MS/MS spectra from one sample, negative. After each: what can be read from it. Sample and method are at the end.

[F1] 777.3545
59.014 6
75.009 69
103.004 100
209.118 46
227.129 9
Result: Low-mass fragments fit 103.004 C3H3O4-, 75.009 C2H3O3-, 59.014 C2H3O2-. Energy setting: 27.5.

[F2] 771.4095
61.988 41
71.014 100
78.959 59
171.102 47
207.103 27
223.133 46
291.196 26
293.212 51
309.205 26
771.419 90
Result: Low-mass fragments fit 71.014 C3H3O2-. Energy setting: 27.5.

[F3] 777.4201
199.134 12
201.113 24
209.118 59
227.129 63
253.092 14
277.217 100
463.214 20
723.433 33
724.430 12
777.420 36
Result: Unknown. Energy setting: 27.5.

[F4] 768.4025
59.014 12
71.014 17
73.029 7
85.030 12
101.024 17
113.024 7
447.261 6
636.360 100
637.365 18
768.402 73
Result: Precursor loses C5H8O4 to 636.360. Low-mass fragments fit 113.024 C5H5O3-, 101.024 C4H5O3-, 85.030 C4H5O2-, 73.029 C3H5O2-, 71.014 C3H3O2-, 59.014 C2H3O2-. Energy setting: 27.5.

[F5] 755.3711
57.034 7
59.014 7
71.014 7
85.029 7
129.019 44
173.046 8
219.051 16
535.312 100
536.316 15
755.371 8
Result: Tentative formulas, best first: C47H51N2O7- (91% of fragment height). Low-mass fragments fit 129.019 C5H5O4-, 85.029 C4H5O2-, 71.014 C3H3O2-, 59.014 C2H3O2-, 57.034 C3H5O-. Energy setting: 27.5.

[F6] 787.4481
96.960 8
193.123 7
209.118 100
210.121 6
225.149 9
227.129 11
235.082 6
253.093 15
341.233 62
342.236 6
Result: No annotation. Energy setting: 27.5.

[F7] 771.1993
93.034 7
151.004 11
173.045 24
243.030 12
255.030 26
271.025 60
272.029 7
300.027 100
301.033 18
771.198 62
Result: Tentatively CC1OC(OCC2OC(Oc3c(-c4ccc(O)c(O)c4)oc4cc(O)cc(O)c4c3=O)C(O)C(O)C2OC2OC(CO)C(O)C(O)C2O)C(O)C(O)C1O or a related isomer (C33H40O21, [M-H]-). Class: Flavonoids. Energy setting: 27.5.
Annotated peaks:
93.034 C6H5O-
173.045 C7H9O5-
243.030 C13H7O5-
300.027 C15H8O7-•
771.198 C33H39O21- precursor
Ranked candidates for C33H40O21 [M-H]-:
quercetin-3-O-glc-1-3-rham-1-6-glucoside, CC1OC(OCC2OC(Oc3c(-c4ccc(O)c(O)c4)oc4cc(O)cc(O)c4c3=O)C(O)C(O)C2O)C(O)C(OC2OC(CO)C(O)C(O)C2O)C1O (0.19)
Peruvianoside III, CC1OC(OCC2OC(Oc3c(-c4ccc(O)c(O)c4)oc4cc(O)cc(O)c4c3=O)C(OC3OC(CO)C(O)C(O)C3O)C(O)C2O)C(O)C(O)C1O (0.17)
Quercetin 3-(2G-rhamnosylgentiobioside), CC1OC(OC2C(Oc3c(-c4ccc(O)c(O)c4)oc4cc(O)cc(O)c4c3=O)OC(COC3OC(CO)C(O)C(O)C3O)C(O)C2O)C(O)C(O)C1O (0.07)
CC1OC(OCC2OC(Oc3c(-c4ccc(O)c(O)c4)oc4cc(O)cc(O)c4c3=O)C(O)C(O)C2OC2OC(CO)C(O)C(O)C2O)C(O)C(O)C1O (0.03)
something else (0.54)

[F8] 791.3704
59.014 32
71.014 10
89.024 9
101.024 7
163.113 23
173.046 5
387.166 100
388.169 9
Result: Low-mass fragments fit 173.046 C7H9O5-, 163.113 C11H15O-, 101.024 C4H5O3-, 89.024 C3H5O3-, 71.014 C3H3O2-, 59.014 C2H3O2-. Energy setting: 27.5.

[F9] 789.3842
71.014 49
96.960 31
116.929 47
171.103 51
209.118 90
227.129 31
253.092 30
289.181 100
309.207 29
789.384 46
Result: Low-mass fragments fit 171.103 C9H15O3-, 71.014 C3H3O2-. Energy setting: 27.5.

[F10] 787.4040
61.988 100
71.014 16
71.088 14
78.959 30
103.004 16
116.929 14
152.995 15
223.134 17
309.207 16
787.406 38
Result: Low-mass fragments fit 103.004 C3H3O4-, 71.014 C3H3O2-. Energy setting: 27.5.

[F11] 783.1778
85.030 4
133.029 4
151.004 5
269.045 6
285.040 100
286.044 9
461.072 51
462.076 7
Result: Ion C37H35O19-, likely [M-H]- of C37H36O19; structure open. Class: Flavonoids. Energy setting: 27.5.
Annotated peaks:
85.030 C4H5O2-
133.029 C8H5O2-
269.045 C15H9O5-
285.040 C15H9O6-
461.072 C21H17O12-

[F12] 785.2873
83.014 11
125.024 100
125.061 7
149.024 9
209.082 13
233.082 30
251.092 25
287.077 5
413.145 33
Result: Best ion formula, uncertain: C36H49O19-. Energy setting: 27.5.
Annotated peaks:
83.014 C4H3O2-
125.024 C6H5O3-
125.061 C7H9O2-
149.024 C8H5O3-
209.082 C11H13O4-
233.082 C13H13O4-
251.092 C13H15O5-
287.077 C12H15O8-
413.145 C19H25O10-

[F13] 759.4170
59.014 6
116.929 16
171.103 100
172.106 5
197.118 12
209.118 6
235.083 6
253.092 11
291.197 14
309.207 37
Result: Best ion formula, uncertain: C38H63O15-. Energy setting: 27.5.
Annotated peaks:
59.014 C2H3O2-
171.103 C9H15O3-
197.118 C11H17O3-
209.118 C12H17O3-
235.083 C9H15O7-
253.092 C9H17O8-
291.197 C18H27O3-
309.207 C18H29O4-

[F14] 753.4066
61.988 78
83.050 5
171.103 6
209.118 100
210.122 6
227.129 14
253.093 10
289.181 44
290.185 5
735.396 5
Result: Low-mass fragments fit 171.103 C9H15O3-, 83.050 C5H7O-. Energy setting: 27.5.

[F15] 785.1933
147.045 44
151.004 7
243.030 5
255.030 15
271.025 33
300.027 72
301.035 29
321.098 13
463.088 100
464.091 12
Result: Best ion formula, uncertain: C37H37O19-. Energy setting: 27.5.
Annotated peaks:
147.045 C9H7O2-
243.030 C13H7O5-
300.027 C15H8O7-•
321.098 C16H17O7-
463.088 C21H19O12-

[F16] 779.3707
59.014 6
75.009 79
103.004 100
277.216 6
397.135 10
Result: Low-mass fragments fit 103.004 C3H3O4-, 75.009 C2H3O3-, 59.014 C2H3O2-. Energy setting: 27.5.

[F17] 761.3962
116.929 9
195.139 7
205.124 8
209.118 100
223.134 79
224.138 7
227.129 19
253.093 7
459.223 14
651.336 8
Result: Unassigned. Energy setting: 27.5.

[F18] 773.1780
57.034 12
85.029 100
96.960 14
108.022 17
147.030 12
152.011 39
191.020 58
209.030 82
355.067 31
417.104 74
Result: Low-mass fragments fit 147.030 C5H7O5-, 85.029 C4H5O2-, 57.034 C3H5O-. Energy setting: 27.5.

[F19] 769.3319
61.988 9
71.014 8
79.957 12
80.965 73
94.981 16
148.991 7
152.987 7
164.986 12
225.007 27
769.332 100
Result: Low-mass fragments fit 71.014 C3H3O2-. Energy setting: 27.5.

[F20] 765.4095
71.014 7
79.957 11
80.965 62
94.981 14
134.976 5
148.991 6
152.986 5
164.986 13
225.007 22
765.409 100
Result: Best ion formula, uncertain: C37H65O14S-. Energy setting: 27.5.
Annotated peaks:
71.014 C3H3O2-
80.965 HO3S-
94.981 CH3O3S-
134.976 C3H3O4S-
148.991 C4H5O4S-
152.986 C3H5O5S-
164.986 C4H5O5S-
225.007 C6H9O7S-
765.409 C37H65O14S- precursor

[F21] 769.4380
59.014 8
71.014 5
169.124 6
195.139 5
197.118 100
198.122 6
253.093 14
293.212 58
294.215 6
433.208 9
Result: Best ion formula, uncertain: C40H65O14-. Energy setting: 27.5.
Annotated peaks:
59.014 C2H3O2-
71.014 C3H3O2-
169.124 C10H17O2-
195.139 C12H19O2-
197.118 C11H17O3-
253.093 C9H17O8-
293.212 C18H29O3-
433.208 C20H33O10-

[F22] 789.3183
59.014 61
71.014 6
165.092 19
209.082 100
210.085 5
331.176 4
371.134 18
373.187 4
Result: Best ion formula, uncertain: C36H53O19-. Energy setting: 27.5.
Annotated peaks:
59.014 C2H3O2-
71.014 C3H3O2-
165.092 C10H13O2-
209.082 C11H13O4-
331.176 C16H27O7-
371.134 C17H23O9-
373.187 C18H29O8-

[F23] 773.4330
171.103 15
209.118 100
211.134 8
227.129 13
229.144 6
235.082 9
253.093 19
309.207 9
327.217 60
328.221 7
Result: Best ion formula, uncertain: C39H65O15-. Energy setting: 27.5.
Annotated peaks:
171.103 C9H15O3-
209.118 C12H17O3-
211.134 C12H19O3-
227.129 C12H19O4-
229.144 C12H21O4-
235.082 C9H15O7-
253.093 C9H17O8-
309.207 C18H29O4-
327.217 C18H31O5-

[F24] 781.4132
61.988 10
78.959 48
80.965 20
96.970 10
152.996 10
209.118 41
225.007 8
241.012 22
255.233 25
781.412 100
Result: Best ion formula, uncertain: C37H66O15P-. Energy setting: 27.5.
Annotated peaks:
78.959 O3P-
96.970 H2O4P-
152.996 C3H6O5P-
209.118 C12H17O3-
241.012 C6H10O8P-
255.233 C16H31O2-
781.412 C37H66O15P- precursor

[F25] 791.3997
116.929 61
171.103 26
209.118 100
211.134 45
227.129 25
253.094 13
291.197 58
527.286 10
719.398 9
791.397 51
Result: Low-mass fragments fit 171.103 C9H15O3-. Energy setting: 27.5.

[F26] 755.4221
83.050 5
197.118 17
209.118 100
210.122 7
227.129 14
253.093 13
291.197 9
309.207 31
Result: Tentative formulas, best first: C39H63O14- (90% of fragment height). If C39H63O14-: assigned ions: 309.207 C18H29O4-, 291.197 C18H27O3-, 253.093 C9H17O8-, 227.129 C12H19O4-, 209.118 C12H17O3-, 197.118 C11H17O3-, 83.050 C5H7O-. Energy setting: 27.5.

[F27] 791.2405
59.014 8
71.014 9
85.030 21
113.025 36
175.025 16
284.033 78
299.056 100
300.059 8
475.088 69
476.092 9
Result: Best ion formula, uncertain: C37H43O19-. Energy setting: 27.5.
Annotated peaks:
59.014 C2H3O2-
71.014 C3H3O2-
85.030 C4H5O2-
113.025 C5H5O3-
175.025 C6H7O6-
284.033 C15H8O6-•
299.056 C16H11O6-
475.088 C22H19O12-

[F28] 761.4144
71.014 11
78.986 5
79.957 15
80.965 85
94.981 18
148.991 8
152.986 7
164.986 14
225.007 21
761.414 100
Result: A weak lead: SQDG 29:3;O, C38H66O13S, [M-H]-. Energy setting: 27.5.
Annotated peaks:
71.014 C3H3O2-
78.986 CH3O2S-
80.965 HO3S-
94.981 CH3O3S-
148.991 C4H5O4S-
152.986 C3H5O5S-
164.986 C4H5O5S-
225.007 C6H9O7S-
761.414 C38H65O13S- precursor

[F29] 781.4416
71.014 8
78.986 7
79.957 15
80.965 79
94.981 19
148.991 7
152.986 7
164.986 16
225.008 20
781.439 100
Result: A weak lead: SQDG 29:1;O2, C38H70O14S, [M-H]-. Energy setting: 27.5.
Annotated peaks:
71.014 C3H3O2-
78.986 CH3O2S-
80.965 HO3S-
94.981 CH3O3S-
148.991 C4H5O4S-
152.986 C3H5O5S-
164.986 C4H5O5S-
225.008 C6H9O7S-
781.439 C38H69O14S- precursor

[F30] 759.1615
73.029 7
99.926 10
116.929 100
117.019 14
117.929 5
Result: Low-mass fragments fit 117.019 C4H5O4-, 73.029 C3H5O2-. Energy setting: 27.5.

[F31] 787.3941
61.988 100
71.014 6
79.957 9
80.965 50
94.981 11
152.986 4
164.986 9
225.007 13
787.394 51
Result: Best ion formula, uncertain: C39H63O14S-. Energy setting: 27.5.

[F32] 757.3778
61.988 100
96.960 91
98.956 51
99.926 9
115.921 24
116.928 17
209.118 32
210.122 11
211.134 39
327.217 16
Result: Best ion formula, uncertain: C35H62ClO15-. Much of the strong signal is not assigned to this ion. Energy setting: 27.5.

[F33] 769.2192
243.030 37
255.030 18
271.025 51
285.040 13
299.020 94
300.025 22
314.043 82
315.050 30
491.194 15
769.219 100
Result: Tentatively COc1cc(-c2oc3cc(O)cc(O)c3c(=O)c2OC2OC(COC3OC(C)C(O)C(O)C3O)C(OC3OC(C)C(O)C(O)C3O)C(O)C2O)ccc1O or a related isomer (C34H42O20, [M-H]-). Class: Flavonoids. Energy setting: 27.5.
Annotated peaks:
243.030 C13H7O5-
285.040 C15H9O6-
314.043 C16H10O7-•
491.194 C25H31O10-
769.219 C34H41O20- precursor
Ranked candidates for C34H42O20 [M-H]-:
Typhaneoside, COc1cc(-c2oc3cc(O)cc(O)c3c(=O)c2OC2OC(COC3OC(C)C(O)C(O)C3O)C(O)C(O)C2OC2OC(C)C(O)C(O)C2O)ccc1O (0.30)
COc1cc(-c2oc3cc(O)cc(O)c3c(=O)c2OC2OC(COC3OC(C)C(O)C(O)C3OC3OC(C)C(O)C(O)C3O)C(O)C(O)C2O)ccc1O (0.08)
COc1cc(-c2c(OC3OC(COC4OC(C)C(O)C(O)C4O)C(O)C(O)C3OC3OC(C)C(O)C(O)C3O)oc3c(O)cc(O)cc3c2=O)ccc1O (0.08)
COc1cc(-c2oc3cc(O)cc(O)c3c(=O)c2OC2OC(COC3OC(C)C(O)C(O)C3O)C(OC3OC(C)C(O)C(O)C3O)C(O)C2O)ccc1O (0.06)
COc1cc(-c2oc3cc(O)cc(O)c3c(=O)c2OC2(C3OC(C)C(O)C(O)C3O)OC(COC3OC(C)C(O)C(O)C3O)C(O)C(O)C2O)ccc1O (0.06)
something else (0.42)

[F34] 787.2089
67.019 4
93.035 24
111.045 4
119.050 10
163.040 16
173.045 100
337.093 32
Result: Best ion formula, uncertain: C37H39O19-. Energy setting: 27.5.
Annotated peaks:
67.019 C4H3O-
93.035 C6H5O-
111.045 C6H7O2-
119.050 C8H7O-
163.040 C9H7O3-
173.045 C7H9O5-
337.093 C16H17O8-

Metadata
Organism listed for the study: Biancaea decapetala
Instrument: Q Exactive
Dataset: Reference metabolome of Biancaea decapetala, several tissues, redundant spectra removed
